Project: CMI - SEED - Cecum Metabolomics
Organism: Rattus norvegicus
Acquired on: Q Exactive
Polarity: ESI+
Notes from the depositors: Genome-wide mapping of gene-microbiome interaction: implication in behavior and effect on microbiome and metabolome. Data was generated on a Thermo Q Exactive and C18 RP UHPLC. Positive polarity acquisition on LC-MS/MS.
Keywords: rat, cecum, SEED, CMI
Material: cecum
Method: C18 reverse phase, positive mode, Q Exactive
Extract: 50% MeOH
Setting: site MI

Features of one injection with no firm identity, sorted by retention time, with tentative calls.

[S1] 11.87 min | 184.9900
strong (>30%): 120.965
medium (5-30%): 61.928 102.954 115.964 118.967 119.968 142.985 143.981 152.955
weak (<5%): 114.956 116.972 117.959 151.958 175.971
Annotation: Reads as inorganic or metal-containing ion.

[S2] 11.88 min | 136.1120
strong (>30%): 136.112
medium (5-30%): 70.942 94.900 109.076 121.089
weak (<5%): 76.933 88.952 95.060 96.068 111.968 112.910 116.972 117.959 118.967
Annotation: Ion formula probably C9H14N+.

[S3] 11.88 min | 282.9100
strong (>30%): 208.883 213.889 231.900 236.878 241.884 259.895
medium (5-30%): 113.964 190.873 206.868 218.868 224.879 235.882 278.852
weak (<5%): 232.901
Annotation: Reads as inorganic or metal-containing ion.

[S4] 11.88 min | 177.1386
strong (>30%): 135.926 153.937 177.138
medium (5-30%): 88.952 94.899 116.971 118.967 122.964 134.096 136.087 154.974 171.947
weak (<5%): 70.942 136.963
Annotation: Composition C11H17N2+; not identified further. A better scan would help confirm this.

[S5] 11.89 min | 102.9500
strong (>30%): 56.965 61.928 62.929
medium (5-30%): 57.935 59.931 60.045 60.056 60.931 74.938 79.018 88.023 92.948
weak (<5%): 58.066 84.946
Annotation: Reads as inorganic or metal-containing ion.

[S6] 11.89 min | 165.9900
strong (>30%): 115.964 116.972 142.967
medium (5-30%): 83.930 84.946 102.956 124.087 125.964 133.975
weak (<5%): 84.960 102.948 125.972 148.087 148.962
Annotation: Reads as inorganic or metal-containing ion.

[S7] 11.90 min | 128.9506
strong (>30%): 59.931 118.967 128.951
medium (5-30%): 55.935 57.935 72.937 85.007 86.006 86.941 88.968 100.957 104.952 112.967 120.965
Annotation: Reads as inorganic or metal-containing ion.

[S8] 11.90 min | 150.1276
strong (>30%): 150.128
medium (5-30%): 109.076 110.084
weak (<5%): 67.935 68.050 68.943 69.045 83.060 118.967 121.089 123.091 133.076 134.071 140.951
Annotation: Ion formula probably C10H16N+.
